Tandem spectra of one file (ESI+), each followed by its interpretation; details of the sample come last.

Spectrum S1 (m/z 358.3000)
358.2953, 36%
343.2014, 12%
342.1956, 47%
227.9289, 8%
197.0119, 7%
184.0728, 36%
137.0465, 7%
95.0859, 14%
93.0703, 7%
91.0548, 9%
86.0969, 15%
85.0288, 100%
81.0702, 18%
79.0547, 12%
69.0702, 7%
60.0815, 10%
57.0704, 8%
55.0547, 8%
Small ions: 95.0859 C7H11+, 93.0703 C7H9+, 91.0548 C7H7+, 86.0969 C5H12N+, 85.0288 C4H5O2+, 81.0702 C6H9+, 79.0547 C6H7+, 69.0702 C5H9+, 60.0815 C3H10N+, 57.0704 C4H9+, 55.0547 C4H7+. Possible markers: 85.0288 (the acylcarnitine marker). RT = 5.9 min

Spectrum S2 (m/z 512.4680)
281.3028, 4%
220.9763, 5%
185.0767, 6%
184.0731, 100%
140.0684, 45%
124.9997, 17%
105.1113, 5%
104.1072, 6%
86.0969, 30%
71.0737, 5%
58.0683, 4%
Small ions: 104.1072 C5H14NO+, 86.0969 C5H12N+. RT = 5.9 min

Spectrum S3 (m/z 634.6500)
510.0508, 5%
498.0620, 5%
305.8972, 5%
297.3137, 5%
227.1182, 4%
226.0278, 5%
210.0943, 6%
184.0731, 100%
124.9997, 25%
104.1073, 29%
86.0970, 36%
Small ions: 104.1073 C5H14NO+, 86.0970 C5H12N+. Possible markers: 104.1073 (choline). RT = 5.9 min

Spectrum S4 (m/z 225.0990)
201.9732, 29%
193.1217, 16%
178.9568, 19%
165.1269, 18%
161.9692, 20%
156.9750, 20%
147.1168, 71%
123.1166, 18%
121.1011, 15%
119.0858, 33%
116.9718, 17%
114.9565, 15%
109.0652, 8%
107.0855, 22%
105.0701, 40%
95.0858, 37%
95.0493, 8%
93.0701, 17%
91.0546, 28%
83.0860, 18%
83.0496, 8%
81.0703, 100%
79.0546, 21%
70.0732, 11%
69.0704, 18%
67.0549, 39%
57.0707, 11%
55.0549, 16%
Small ions: 119.0858 C9H11+, 105.0701 C8H9+, 95.0858 C7H11+, 93.0701 C7H9+, 91.0546 C7H7+, 83.0860 C6H11+, 81.0703 C6H9+, 79.0546 C6H7+, 69.0704 C5H9+, 67.0549 C5H7+, 57.0707 C4H9+, 55.0549 C4H7+. Possible markers: 91.0546 (benzyl or tropylium). RT = 5.9 min

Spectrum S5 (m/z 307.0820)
289.1813, 26%
275.1999, 88%
161.1323, 26%
151.1111, 36%
149.8976, 20%
149.1322, 22%
145.1002, 25% "C11H13+ (C4H2O7 lost)"
140.9900, 22%
133.1010, 39%
123.0806, 24% "C8H11O+ (C7H4O6 lost)"
121.0648, 26% "C8H9O+ (C7H6O6 lost)"
119.0853, 38% "C9H11+ (C6H4O7 lost)"
109.1014, 36%
105.0704, 45% "C8H9+"
95.0857, 54% "C7H11+"
93.0701, 51% "C7H9+"
91.0547, 51% "C7H7+"
81.0703, 87% "C6H9+"
79.0547, 82% "C6H7+"
70.0677, 100%
69.0704, 21% "C5H9+"
67.0548, 50% "C5H7+"
59.0499, 24% "C3H7O+"
57.0705, 33% "C4H9+"
56.9656, 23%
55.0548, 54% "C4H7+"
Ion formula probably C15H15O7+. This spectrum alone may not be enough to confirm it. RT = 5.9 min

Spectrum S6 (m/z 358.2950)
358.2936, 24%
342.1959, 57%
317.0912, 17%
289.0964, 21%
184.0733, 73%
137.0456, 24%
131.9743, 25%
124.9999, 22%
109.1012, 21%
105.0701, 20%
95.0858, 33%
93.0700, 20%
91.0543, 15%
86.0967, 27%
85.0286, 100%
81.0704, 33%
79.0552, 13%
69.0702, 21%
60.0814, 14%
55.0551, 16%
Small ions: 109.1012 C8H13+, 105.0701 C8H9+, 95.0858 C7H11+, 93.0700 C7H9+, 91.0543 C7H7+, 86.0967 C5H12N+, 85.0286 C4H5O2+, 81.0704 C6H9+, 79.0552 C6H7+, 69.0702 C5H9+, 60.0814 C3H10N+, 55.0551 C4H7+. Possible markers: 85.0286 (the acylcarnitine marker). RT = 5.9 min

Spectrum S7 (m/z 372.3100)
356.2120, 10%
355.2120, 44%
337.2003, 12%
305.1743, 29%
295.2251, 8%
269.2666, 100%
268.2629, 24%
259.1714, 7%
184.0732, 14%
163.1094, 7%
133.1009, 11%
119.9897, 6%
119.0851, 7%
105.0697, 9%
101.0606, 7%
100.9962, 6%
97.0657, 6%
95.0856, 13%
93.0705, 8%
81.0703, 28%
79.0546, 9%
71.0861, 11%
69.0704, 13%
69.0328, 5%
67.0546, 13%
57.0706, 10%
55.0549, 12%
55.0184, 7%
Ion formula probably C21H42NO4+. A better scan would help confirm this. RT = 5.9 min

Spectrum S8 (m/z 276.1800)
184.9296, 16%
175.8361, 14%
133.0648, 100% "C9H9O+ (C4H17NO4 lost)"
107.0855, 20% "C8H11+ (C5H15NO5 lost)"
105.0702, 24% "C8H9+ (C5H17NO5 lost)"
93.0699, 16% "C7H9+ (C6H17NO5 lost)"
81.0703, 23% "C6H9+ (C7H17NO5 lost)"
56.9655, 31%
Ion formula probably C13H26NO5+. A better scan would help confirm this. RT = 5.9 min

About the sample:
Species: Papio
MS platform: Q Exactive
Preparation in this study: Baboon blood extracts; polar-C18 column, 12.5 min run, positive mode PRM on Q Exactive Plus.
Material: blood
Method: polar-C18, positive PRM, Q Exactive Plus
Dataset: Massive UTEP BB Pos PRM 04192019
Repository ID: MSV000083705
